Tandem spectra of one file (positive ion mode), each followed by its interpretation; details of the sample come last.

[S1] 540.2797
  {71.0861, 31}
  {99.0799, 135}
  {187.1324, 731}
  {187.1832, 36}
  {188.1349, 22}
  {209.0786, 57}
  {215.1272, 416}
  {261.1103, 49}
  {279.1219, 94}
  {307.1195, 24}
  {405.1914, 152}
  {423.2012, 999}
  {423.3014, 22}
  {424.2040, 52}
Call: [M+NH4]+ of C27H38O10; best candidate, uncertain: Neohelmanthicin C, CC=C(C)C(=O)OC(c1cc(OC)c2c(c1)OCO2)C(C)OC(=O)C(C)(O)C(C)OC(=O)CCCCC. (p = 0.60). Retention time: 227 s.
Ranked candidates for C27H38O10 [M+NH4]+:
  Neohelmanthicin C, CC=C(C)C(=O)OC(c1cc(OC)c2c(c1)OCO2)C(C)OC(=O)C(C)(O)C(C)OC(=O)CCCCC (60%)
  other (40%)
Peaks:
  99.0799 C6H11O+
  187.1324 C10H19O3+
  209.0786 C11H13O4+
  215.1272 C11H19O4+
  261.1103 C15H17O4+
  279.1219 C15H19O5+
  423.2012 C22H31O8+

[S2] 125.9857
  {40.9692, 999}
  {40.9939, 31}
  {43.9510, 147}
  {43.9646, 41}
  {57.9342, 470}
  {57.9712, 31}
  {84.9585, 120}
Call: Reads as inorganic or metal-containing ion. (p = 0.80). Retention time: 230 s.

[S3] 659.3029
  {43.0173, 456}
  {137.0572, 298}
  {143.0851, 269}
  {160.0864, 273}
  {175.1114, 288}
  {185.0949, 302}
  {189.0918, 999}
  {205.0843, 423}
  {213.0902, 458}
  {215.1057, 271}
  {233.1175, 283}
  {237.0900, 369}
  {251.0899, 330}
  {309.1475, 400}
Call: C33H48NaO12+; most likely C33H48O12 as [M+Na]+. No structure assigned. This scan alone may not settle the call. (p = 0.80). Retention time: 232 s.
Ranked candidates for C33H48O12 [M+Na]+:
  CC=C(C)C(=O)OC1C(C)=C2C(C1OC(=O)CCCCCC)C(C)(OC(C)=O)CC(OC(=O)CCC)C1(O)C2OC(=O)C1(C)O (in silico) (8%)
  CC=C(C)C(=O)OC1C(C)=C2C(C1OC(=O)CCCCCCC)C(C)(OC(C)=O)CC(OC(=O)CC)C1(O)C2OC(=O)C1(C)O (6%)
  CC=C(C)C(=O)OC1C(C)=C2C(C1OC(=O)CCCCC)C(C)(OC(C)=O)CC(OC(=O)CCC)C1(O)C2OC2OCOC21C (4%)
  other (82%)
Peaks:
  43.0173 C2H3O+
  137.0572 C6H10NaO2+
  143.0851 C11H11+
  175.1114 C12H15O+
  185.0949 C13H13O+
  205.0843 C12H13O3+
  213.0902 C14H13O2+
  215.1057 C14H15O2+
  233.1175 C14H17O3+
  237.0900 C16H13O2+
  309.1475 C20H21O3+

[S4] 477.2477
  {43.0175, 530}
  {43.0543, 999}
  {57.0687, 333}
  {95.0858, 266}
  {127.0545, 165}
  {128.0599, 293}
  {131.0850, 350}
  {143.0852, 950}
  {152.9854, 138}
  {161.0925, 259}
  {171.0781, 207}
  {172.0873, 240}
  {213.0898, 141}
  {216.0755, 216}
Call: C26H37O8+; most likely C26H36O8 as [M+H]+. No structure assigned. This scan alone may not settle the call. (p = 0.72). Retention time: 234 s.
Peaks:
  43.0175 C2H3O+
  43.0543 C3H7+
  57.0687 C4H9+
  95.0858 C7H11+
  127.0545 C10H7+
  131.0850 C10H11+
  143.0852 C11H11+
  172.0873 C12H12O+•
  213.0898 C14H13O2+

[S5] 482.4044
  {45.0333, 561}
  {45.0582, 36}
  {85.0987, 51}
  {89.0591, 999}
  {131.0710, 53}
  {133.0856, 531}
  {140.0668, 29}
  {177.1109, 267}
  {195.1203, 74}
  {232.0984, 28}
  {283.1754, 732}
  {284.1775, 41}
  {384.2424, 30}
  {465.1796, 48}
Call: C25H56NO7+; most likely C25H52O7 as [M+NH4]+. No structure assigned. (p = 0.85). Retention time: 238 s.
Ranked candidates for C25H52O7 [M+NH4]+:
  CCCCCCCCCCCCCOCCOCCOCCOCCOCCOCCO (12%)
  CCCCCCCCCCCC(C)OCCOCCOCCOCCOCCOCCO (in silico) (7%)
  other (81%)
Peaks:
  45.0333 C2H5O+
  283.1754 C12H27O7+

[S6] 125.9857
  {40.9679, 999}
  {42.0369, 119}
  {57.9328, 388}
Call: Reads as inorganic or metal-containing ion. (p = 0.80). Retention time: 241 s.

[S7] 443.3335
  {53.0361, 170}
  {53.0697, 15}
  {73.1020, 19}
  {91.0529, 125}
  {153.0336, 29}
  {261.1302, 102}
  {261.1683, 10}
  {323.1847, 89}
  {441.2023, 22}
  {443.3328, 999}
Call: Tentatively 2-[2-[2-[2-(2-tridecoxyethoxy)ethoxy]ethoxy]ethoxy]ethanol, CCCCCCCCCCCCCOCCOCCOCCOCCOCCO or a related isomer (C23H48O6, [M+Na]+). This ion alone may not settle the call. (p = 0.50). Retention time: 244 s.
Peaks:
  73.1020 C5H13+
  91.0529 C7H7+
  261.1302 C10H22NaO6+
  261.1683 C13H25O5+
  443.3328 C23H48NaO6+ precursor

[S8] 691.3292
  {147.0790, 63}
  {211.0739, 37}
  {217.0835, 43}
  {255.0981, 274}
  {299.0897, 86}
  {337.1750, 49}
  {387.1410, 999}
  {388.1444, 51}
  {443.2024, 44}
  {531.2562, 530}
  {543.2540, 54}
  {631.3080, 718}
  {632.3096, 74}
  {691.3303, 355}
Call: [M+Na]+ of C34H52O13; best candidate, uncertain: CC=C(C)C(=O)OC1C(C)=C2C(C1OC(=O)CCCCCCC)C(C)(OC(C)=O)CC(OC(=O)CCC)C(O)(C(C)(O)C(=O)O)C2O. (p = 0.64). Retention time: 246 s.
Ranked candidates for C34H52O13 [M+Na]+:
  CC=C(C)C(=O)OC1C(C)=C2C(C1OC(=O)CCCCCCC)C(C)(OC(C)=O)CC(OC(=O)CCC)C(O)(C(C)(O)C(=O)O)C2O (64%)
  other (36%)
Peaks:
  147.0790 C10H11O+
  255.0981 C14H16NaO3+
  337.1750 C20H26NaO3+
  543.2540 C28H40NaO9+
  691.3303 C34H52NaO13+ precursor

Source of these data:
Source: Thapsia garganica
Preparation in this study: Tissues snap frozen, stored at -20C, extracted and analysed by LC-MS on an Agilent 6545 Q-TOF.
Study: Thapsia Chemical Defense
